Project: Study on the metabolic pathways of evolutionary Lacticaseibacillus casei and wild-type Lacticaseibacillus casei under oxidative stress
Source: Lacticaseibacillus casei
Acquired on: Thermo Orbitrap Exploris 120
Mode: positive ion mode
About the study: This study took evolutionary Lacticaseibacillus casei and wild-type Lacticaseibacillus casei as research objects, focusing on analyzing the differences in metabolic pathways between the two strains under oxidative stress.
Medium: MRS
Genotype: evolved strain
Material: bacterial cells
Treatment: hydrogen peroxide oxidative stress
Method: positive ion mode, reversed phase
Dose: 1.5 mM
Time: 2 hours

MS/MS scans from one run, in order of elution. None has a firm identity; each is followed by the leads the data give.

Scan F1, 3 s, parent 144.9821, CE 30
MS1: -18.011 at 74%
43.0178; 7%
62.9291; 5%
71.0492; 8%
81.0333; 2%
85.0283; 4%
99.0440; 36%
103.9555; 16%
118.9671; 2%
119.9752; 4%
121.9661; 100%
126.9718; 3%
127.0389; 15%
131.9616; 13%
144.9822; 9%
Reads as inorganic or metal-containing ion.

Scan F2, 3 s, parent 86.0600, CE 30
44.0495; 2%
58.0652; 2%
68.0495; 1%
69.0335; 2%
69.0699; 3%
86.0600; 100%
C4H8NO+; most likely C4H7NO as [M+H]+. No structure assigned.
Peaks:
  44.0495: C2H6N+
  58.0652: C3H8N+
  68.0495: C4H6N+
  69.0335: C4H5O+
  86.0600: C4H8NO+ (precursor)

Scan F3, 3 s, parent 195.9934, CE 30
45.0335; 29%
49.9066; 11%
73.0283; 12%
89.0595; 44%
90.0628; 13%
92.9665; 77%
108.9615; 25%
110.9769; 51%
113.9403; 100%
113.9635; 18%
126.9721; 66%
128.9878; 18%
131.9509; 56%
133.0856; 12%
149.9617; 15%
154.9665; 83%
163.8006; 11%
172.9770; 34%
Reads as inorganic or metal-containing ion.

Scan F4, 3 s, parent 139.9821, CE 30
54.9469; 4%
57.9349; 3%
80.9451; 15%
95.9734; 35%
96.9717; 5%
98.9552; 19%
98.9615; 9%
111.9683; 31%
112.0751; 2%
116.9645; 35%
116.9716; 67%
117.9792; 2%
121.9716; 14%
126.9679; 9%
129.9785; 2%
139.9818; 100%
Reads as inorganic or metal-containing ion. The spectrum may be mixed.

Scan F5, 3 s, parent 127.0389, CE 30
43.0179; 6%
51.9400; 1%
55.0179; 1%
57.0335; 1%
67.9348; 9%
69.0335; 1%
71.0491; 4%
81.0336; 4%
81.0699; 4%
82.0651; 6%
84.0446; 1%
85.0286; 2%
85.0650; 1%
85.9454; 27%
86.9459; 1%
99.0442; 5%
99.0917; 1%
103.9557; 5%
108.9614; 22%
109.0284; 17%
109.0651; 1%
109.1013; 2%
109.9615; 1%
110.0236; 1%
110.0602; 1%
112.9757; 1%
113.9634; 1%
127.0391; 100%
Composition C6H7O3+; not identified further. The spectrum may be mixed.

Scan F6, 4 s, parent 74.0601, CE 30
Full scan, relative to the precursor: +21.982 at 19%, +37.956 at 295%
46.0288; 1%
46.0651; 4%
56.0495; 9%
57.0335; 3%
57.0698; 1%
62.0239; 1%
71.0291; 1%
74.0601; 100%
C3H8NO+; most likely C3H7NO as [M+H]+. No structure assigned.
Peaks:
  46.0288: CH4NO+
  46.0651: C2H8N+
  56.0495: C3H6N+
  57.0335: C3H5O+
  74.0601: C3H8NO+ (precursor)
Chance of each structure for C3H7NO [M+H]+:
  Aminoacetone, CC(=O)CN, p=24%
  Propanamide, CCC(N)=O, p=4%
  3-Aminopropanal, NCCC=O, p=3%
  something else, p=69%

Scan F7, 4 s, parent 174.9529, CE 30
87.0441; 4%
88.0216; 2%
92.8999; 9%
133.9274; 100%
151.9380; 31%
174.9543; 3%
Reads as inorganic or metal-containing ion.

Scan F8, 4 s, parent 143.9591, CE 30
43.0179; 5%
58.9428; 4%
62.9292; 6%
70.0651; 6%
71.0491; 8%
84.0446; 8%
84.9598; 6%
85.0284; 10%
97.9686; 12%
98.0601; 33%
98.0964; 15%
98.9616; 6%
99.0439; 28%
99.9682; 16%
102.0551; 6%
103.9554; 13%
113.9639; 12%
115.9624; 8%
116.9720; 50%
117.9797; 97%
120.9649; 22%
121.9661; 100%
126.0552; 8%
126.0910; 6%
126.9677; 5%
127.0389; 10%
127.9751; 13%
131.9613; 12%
Precursor loses CO2 to 99.9682. No formula scored well. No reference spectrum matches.

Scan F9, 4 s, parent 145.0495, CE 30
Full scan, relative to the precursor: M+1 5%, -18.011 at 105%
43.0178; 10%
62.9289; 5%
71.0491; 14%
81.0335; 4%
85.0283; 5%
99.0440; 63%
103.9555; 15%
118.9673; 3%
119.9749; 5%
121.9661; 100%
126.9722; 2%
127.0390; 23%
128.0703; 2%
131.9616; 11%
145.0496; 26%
Composition C6H9O4+; not identified further.

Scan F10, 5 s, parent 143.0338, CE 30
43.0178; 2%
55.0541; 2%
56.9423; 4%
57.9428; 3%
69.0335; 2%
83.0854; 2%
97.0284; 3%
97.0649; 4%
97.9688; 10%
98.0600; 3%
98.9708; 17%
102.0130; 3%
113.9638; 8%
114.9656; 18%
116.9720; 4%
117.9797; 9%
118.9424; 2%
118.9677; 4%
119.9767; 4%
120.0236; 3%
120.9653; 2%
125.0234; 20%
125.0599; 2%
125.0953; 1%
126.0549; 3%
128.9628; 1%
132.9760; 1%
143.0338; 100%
C6H7O4+; most likely C6H6O4 as [M+H]+. No structure assigned. The spectrum may be mixed.

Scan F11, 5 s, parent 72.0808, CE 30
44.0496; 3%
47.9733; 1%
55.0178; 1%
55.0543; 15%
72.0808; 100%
C4H10N+; most likely C4H9N as [M+H]+. No structure assigned.
Peaks:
  44.0496: C2H6N+
  55.0543: C4H7+
  72.0808: C4H10N+ (precursor)
Chance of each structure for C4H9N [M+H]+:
  Pyrrolidine, C1CCNC1, p=16%
  something else, p=84%

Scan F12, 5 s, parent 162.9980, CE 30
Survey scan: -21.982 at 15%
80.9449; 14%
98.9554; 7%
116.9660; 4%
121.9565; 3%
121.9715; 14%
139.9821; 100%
Reads as inorganic or metal-containing ion.

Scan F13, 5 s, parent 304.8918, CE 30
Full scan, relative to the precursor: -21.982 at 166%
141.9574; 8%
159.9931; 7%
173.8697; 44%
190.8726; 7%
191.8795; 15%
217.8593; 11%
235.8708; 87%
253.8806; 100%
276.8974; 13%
Reads as inorganic or metal-containing ion.

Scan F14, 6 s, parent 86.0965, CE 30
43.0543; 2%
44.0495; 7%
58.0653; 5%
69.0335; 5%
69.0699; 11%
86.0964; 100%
C5H12N+; most likely C5H11N as [M+H]+. No structure assigned. The spectrum may be mixed.
Peaks:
  43.0543: C3H7+
  44.0495: C2H6N+
  58.0653: C3H8N+
  69.0699: C5H9+
  86.0964: C5H12N+ (precursor)

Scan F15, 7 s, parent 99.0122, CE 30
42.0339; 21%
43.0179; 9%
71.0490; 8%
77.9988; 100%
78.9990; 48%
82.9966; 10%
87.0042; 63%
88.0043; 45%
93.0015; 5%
No formula scored well. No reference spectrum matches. The spectrum may be mixed.
